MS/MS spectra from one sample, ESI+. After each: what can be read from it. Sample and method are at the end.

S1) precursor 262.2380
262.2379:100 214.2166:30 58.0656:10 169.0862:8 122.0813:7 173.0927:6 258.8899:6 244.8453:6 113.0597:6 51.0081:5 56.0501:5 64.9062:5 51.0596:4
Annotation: C14H32NO3+; most likely C14H31NO3 as [M+H]+. No structure assigned. Estimated probability 0.76. RT 3.6 min.
Peaks:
- 51.0081 = H3O3+
- 56.0501 = C3H6N+
- 58.0656 = C3H8N+
- 113.0597 = C6H9O2+
- 122.0813 = C4H12NO3+
- 214.2166 = C13H28NO+ (CH4O2 lost)
- 262.2379 = C14H32NO3+ precursor

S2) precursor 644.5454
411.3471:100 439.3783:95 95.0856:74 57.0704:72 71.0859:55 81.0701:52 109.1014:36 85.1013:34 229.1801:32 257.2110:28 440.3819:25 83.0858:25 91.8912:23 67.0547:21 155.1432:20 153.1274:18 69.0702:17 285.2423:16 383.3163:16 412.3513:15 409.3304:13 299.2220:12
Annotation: Ion formula probably C37H74NO7+. RT 8.1 min.
Peaks:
- 57.0704 = C4H9+
- 67.0547 = C5H7+
- 69.0702 = C5H9+
- 71.0859 = C5H11+
- 81.0701 = C6H9+
- 83.0858 = C6H11+
- 85.1013 = C6H13+
- 95.0856 = C7H11+
- 109.1014 = C8H13+
- 153.1274 = C10H17O+
- 155.1432 = C10H19O+
- 229.1801 = C13H25O3+
- 257.2110 = C15H29O3+
- 285.2423 = C17H33O3+
- 299.2220 = C17H31O4+
- 383.3163 = C23H43O4+
- 411.3471 = C25H47O4+
- 439.3783 = C27H51O4+

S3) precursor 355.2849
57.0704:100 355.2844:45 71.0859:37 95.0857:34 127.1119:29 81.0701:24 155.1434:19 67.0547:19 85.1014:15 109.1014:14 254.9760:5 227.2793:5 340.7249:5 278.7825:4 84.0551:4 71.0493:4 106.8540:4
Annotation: Ion formula C21H39O4+; adduct and structure open. Likely class: Glycerolipids. Estimated probability 1.00. RT 7.9 min.
Peaks:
- 57.0704 = C4H9+
- 67.0547 = C5H7+
- 71.0493 = C4H7O+
- 71.0859 = C5H11+
- 81.0701 = C6H9+
- 85.1014 = C6H13+
- 95.0857 = C7H11+
- 109.1014 = C8H13+
- 127.1119 = C8H15O+
- 155.1434 = C10H19O+
- 355.2844 = C21H39O4+ precursor

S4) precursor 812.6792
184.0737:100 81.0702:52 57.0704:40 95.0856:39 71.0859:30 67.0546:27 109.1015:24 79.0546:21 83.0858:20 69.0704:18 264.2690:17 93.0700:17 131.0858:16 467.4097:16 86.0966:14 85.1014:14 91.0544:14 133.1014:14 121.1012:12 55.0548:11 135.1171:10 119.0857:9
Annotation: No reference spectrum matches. No confident formula. Small ions: 135.1171 C10H15+, 133.1014 C10H13+, 131.0858 C10H11+, 121.1012 C9H13+, 119.0857 C9H11+, 109.1015 C8H13+, 95.0856 C7H11+, 93.0700 C7H9+, 91.0544 C7H7+, 86.0966 C5H12N+, 85.1014 C6H13+, 83.0858 C6H11+, 81.0702 C6H9+, 79.0546 C6H7+, 71.0859 C5H11+, 69.0704 C5H9+, 67.0546 C5H7+, 57.0704 C4H9+. RT 7.4 min.

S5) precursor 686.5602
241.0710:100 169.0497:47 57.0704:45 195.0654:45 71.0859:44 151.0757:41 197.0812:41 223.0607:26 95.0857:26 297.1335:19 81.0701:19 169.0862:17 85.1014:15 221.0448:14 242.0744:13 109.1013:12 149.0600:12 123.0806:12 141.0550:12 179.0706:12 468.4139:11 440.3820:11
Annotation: Ion formula probably C39H76NO8+. Estimated probability 0.51. RT 7.5 min.
Peaks:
- 57.0704 = C4H9+
- 71.0859 = C5H11+
- 81.0701 = C6H9+
- 85.1014 = C6H13+
- 95.0857 = C7H11+
- 109.1013 = C8H13+
- 123.0806 = C8H11O+
- 141.0550 = C7H9O3+
- 149.0600 = C9H9O2+
- 151.0757 = C9H11O2+
- 169.0497 = C8H9O4+
- 169.0862 = C9H13O3+
- 179.0706 = C10H11O3+
- 195.0654 = C10H11O4+
- 197.0812 = C10H13O4+
- 221.0448 = C11H9O5+
- 223.0607 = C11H11O5+
- 241.0710 = C11H13O6+
- 297.1335 = C15H21O6+

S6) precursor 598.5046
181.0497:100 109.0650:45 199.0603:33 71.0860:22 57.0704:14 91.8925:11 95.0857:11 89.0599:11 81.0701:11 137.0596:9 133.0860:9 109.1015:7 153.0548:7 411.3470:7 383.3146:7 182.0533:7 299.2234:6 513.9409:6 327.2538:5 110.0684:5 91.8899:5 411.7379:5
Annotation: Ion formula probably C35H68NO6+. Estimated probability 0.59. RT 5.8 min.
Peaks:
- 57.0704 = C4H9+
- 71.0860 = C5H11+
- 81.0701 = C6H9+
- 95.0857 = C7H11+
- 109.0650 = C7H9O+
- 109.1015 = C8H13+
- 137.0596 = C8H9O2+
- 153.0548 = C8H9O3+
- 181.0497 = C9H9O4+
- 199.0603 = C9H11O5+
- 327.2538 = C19H35O4+
- 411.3470 = C25H47O4+

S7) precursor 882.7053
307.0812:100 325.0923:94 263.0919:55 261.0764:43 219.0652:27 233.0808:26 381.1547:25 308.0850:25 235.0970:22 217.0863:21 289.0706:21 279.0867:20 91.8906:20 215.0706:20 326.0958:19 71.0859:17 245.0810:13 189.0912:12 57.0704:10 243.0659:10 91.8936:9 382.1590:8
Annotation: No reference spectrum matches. No confident formula. Small ions: 71.0859 C5H11+. RT 7.8 min.

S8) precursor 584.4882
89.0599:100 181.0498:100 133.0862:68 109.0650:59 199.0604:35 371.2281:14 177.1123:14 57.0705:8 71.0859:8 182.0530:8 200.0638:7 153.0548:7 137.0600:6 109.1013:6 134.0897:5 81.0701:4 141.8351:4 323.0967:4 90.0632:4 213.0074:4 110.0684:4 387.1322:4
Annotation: Ion formula probably C34H66NO6+. The call may need more than this one scan. Estimated probability 0.65. RT 6.3 min.
Peaks:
- 57.0705 = C4H9+
- 71.0859 = C5H11+
- 81.0701 = C6H9+
- 109.0650 = C7H9O+
- 109.1013 = C8H13+
- 137.0600 = C8H9O2+
- 153.0548 = C8H9O3+
- 181.0498 = C9H9O4+
- 199.0604 = C9H11O5+

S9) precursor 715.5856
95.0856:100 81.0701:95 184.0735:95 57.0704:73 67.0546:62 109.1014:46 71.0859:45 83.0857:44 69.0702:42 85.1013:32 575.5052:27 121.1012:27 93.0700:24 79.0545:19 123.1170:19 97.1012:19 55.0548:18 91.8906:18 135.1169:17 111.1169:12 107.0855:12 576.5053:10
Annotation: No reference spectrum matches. Candidate ion formulas, none certain: C43H80NaO6+, score 0.13. Small ions: 135.1169 C10H15+, 123.1170 C9H15+, 121.1012 C9H13+, 111.1169 C8H15+, 109.1014 C8H13+, 107.0855 C8H11+, 97.1012 C7H13+, 95.0856 C7H11+, 93.0700 C7H9+, 85.1013 C6H13+, 83.0857 C6H11+, 81.0701 C6H9+, 79.0545 C6H7+, 71.0859 C5H11+, 69.0702 C5H9+, 67.0546 C5H7+, 57.0704 C4H9+, 55.0548 C4H7+. RT 6.6 min.

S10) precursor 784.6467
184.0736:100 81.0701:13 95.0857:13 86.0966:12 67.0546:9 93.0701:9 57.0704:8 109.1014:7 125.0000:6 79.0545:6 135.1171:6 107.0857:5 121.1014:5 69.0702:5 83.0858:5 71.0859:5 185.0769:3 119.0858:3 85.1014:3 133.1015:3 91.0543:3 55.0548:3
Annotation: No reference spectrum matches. No confident formula. Small ions: 135.1171 C10H15+, 121.1014 C9H13+, 109.1014 C8H13+, 107.0857 C8H11+, 95.0857 C7H11+, 93.0701 C7H9+, 86.0966 C5H12N+, 81.0701 C6H9+, 79.0545 C6H7+, 69.0702 C5H9+, 67.0546 C5H7+. RT 8.1 min.

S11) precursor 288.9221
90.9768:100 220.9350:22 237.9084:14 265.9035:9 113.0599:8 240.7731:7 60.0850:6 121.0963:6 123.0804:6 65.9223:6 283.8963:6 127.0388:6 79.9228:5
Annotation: Reads as inorganic or metal-containing ion. Estimated probability 0.80. RT 2.6 min.

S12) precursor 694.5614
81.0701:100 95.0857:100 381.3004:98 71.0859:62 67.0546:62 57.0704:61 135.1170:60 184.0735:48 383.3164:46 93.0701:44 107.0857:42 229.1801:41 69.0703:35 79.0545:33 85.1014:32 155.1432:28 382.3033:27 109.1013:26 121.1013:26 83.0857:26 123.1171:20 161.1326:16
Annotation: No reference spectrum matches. Candidate ion formulas, none certain: C41H76NO7+, score 0.60. If right, neutral C41H75NO7, [M+H]+. Assuming C41H76NO7+: fragments: 383.3164 C23H43O4+, 381.3004 C23H41O4+, 229.1801 C13H25O3+, 161.1326 C12H17+, 155.1432 C10H19O+, 135.1170 C10H15+, 123.1171 C9H15+, 121.1013 C9H13+, 109.1013 C8H13+, 107.0857 C8H11+, 95.0857 C7H11+, 93.0701 C7H9+, 85.1014 C6H13+, 83.0857 C6H11+, 81.0701 C6H9+, 79.0545 C6H7+, 71.0859 C5H11+, 69.0703 C5H9+, 67.0546 C5H7+, 57.0704 C4H9+. RT 7.0 min.

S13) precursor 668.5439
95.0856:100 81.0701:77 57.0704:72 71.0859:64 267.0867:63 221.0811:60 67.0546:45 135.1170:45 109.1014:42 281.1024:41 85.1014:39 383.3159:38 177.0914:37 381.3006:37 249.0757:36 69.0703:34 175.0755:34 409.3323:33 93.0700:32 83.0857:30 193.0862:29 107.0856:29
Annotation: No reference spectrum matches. No confident formula. Small ions: 135.1170 C10H15+, 109.1014 C8H13+, 107.0856 C8H11+, 95.0856 C7H11+, 93.0700 C7H9+, 85.1014 C6H13+, 83.0857 C6H11+, 81.0701 C6H9+, 71.0859 C5H11+, 69.0703 C5H9+, 67.0546 C5H7+, 57.0704 C4H9+. RT 7.0 min.

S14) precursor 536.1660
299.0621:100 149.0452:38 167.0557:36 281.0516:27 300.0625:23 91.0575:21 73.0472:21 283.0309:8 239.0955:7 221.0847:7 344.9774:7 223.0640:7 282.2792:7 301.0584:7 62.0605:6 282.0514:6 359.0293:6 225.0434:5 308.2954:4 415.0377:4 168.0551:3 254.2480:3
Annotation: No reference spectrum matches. No confident formula. Small ions: 149.0452 C5H9O5+, 62.0605 C2H8NO+. RT 8.1 min.

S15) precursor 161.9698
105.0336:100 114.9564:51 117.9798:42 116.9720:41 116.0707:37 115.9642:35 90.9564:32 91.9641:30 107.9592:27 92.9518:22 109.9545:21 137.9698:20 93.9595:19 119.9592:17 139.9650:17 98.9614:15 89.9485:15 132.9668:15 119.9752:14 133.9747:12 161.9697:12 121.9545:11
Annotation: Reads as inorganic or metal-containing ion. Estimated probability 0.80. RT 8.3 min.

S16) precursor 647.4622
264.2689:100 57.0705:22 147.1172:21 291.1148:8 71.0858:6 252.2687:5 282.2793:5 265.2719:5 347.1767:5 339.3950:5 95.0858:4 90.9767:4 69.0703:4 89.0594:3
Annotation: Ion formula probably C42H64O3P+. A better scan would help confirm this. Some main peaks are unassigned, so the spectrum may be mixed. RT 8.2 min.

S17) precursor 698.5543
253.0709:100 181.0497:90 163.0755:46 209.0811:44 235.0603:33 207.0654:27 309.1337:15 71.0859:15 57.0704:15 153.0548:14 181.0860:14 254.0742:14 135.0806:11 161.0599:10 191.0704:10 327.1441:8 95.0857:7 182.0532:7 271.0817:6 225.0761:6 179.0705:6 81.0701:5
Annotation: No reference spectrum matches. No confident formula. Small ions: 153.0548 C8H9O3+, 135.0806 C9H11O+, 95.0857 C7H11+, 81.0701 C6H9+, 71.0859 C5H11+, 57.0704 C4H9+. RT 7.7 min.

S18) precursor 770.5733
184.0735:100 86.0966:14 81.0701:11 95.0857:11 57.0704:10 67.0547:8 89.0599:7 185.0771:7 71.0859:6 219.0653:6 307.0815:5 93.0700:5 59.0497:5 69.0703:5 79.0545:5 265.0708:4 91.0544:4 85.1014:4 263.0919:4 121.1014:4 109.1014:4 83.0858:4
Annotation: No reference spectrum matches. No confident formula. Small ions: 95.0857 C7H11+, 89.0599 C4H9O2+, 86.0966 C5H12N+, 81.0701 C6H9+, 71.0859 C5H11+, 67.0547 C5H7+, 57.0704 C4H9+. RT 6.8 min.

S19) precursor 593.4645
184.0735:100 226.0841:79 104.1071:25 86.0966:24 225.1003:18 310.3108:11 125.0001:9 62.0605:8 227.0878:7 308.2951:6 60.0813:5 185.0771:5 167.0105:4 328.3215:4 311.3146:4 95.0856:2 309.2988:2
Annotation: Likely the lipid SM 26:0;O2 (C31H65N2O6P, [M+H]+). Estimated probability 0.90. RT 6.6 min.
Peaks:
- 60.0813 = C3H10N+
- 62.0605 = C2H8NO+
- 86.0966 = C5H12N+
- 104.1071 = C5H14NO+
- 125.0001 = C2H6O4P+
- 167.0105 = C4H8O5P+
- 184.0735 = C5H15NO4P+
- 225.1003 = C7H18N2O4P+
- 226.0841 = C7H17NO5P+
- 308.2951 = C20H38NO+
- 310.3108 = C20H40NO+
- 328.3215 = C20H42NO2+

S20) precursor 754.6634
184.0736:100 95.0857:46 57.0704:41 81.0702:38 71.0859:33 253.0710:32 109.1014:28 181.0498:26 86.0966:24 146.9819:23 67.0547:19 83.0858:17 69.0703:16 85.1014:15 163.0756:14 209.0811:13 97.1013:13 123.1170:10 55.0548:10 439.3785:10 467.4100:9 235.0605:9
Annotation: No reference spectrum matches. No confident formula. Small ions: 123.1170 C9H15+, 109.1014 C8H13+, 97.1013 C7H13+, 95.0857 C7H11+, 86.0966 C5H12N+, 85.1014 C6H13+, 83.0858 C6H11+, 81.0702 C6H9+, 71.0859 C5H11+, 69.0703 C5H9+, 67.0547 C5H7+. RT 8.1 min.

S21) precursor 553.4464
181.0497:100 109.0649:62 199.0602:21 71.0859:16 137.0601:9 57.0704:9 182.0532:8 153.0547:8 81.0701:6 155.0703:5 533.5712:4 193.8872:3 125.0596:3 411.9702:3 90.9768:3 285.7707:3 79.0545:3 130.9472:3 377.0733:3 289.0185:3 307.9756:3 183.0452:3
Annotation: C33H61O6+; most likely C33H60O6 as [M+H]+. No structure assigned. Estimated probability 0.72. RT 5.9 min.
Structure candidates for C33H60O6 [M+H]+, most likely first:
- tris(2-ethylhexyl) cyclohexane-1,2,4-tricarboxylate, CCCCC(CC)COC(=O)C1CCC(C(=O)OCC(CC)CCCC)C(C(=O)OCC(CC)CCCC)C1 (7%)
- trioctyl cyclohexane-1,2,4-tricarboxylate, CCCCCCCCOC(=O)C1CCC(C(=O)OCCCCCCCC)C(C(=O)OCCCCCCCC)C1 (4%)
- tris(2-ethylhexyl) cyclohexane-1,2,3-tricarboxylate, CCCCC(CC)COC(=O)C1CCCC(C(=O)OCC(CC)CCCC)C1C(=O)OCC(CC)CCCC (4%)
- tris(6-methylheptyl) cyclohexane-1,3,5-tricarboxylate, CC(C)CCCCCOC(=O)C1CC(C(=O)OCCCCCC(C)C)CC(C(=O)OCCCCCC(C)C)C1 (4%)
- not listed (81%)
Peaks:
- 57.0704 = C4H9+
- 71.0859 = C5H11+
- 81.0701 = C6H9+
- 109.0649 = C7H9O+
- 137.0601 = C8H9O2+
- 153.0547 = C8H9O3+
- 155.0703 = C8H11O3+
- 181.0497 = C9H9O4+
- 199.0602 = C9H11O5+

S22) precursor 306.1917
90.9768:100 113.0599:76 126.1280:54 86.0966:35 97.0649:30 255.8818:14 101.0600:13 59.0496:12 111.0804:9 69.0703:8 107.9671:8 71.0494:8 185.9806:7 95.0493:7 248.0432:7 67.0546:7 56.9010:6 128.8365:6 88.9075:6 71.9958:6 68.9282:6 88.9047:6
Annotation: Ion formula probably C14H28NO6+. Estimated probability 0.53. RT 3.4 min.
Peaks:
- 59.0496 = C3H7O+
- 67.0546 = C5H7+
- 69.0703 = C5H9+
- 71.0494 = C4H7O+
- 95.0493 = C6H7O+
- 97.0649 = C6H9O+
- 101.0600 = C5H9O2+
- 111.0804 = C7H11O+
- 113.0599 = C6H9O2+

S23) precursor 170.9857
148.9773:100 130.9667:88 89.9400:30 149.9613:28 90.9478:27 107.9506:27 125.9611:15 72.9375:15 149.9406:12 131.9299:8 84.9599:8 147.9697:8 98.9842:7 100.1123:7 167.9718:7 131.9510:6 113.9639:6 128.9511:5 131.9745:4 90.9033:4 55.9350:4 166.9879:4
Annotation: Reads as inorganic or metal-containing ion. Estimated probability 0.80. RT 9.0 min.

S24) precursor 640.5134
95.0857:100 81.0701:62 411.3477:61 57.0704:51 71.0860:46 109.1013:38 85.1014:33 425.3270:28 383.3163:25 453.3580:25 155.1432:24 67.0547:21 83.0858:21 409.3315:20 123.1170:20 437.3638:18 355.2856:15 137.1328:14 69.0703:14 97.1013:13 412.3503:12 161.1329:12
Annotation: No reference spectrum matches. No confident formula. Small ions: 161.1329 C12H17+, 155.1432 C10H19O+, 137.1328 C10H17+, 123.1170 C9H15+, 109.1013 C8H13+, 97.1013 C7H13+, 95.0857 C7H11+, 85.1014 C6H13+, 83.0858 C6H11+, 81.0701 C6H9+, 71.0860 C5H11+, 69.0703 C5H9+, 67.0547 C5H7+. RT 7.2 min.

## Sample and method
Acquired on: Q Exactive
Sample: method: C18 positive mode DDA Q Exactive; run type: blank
Study: Maternal Infant Mouse Antibiotics
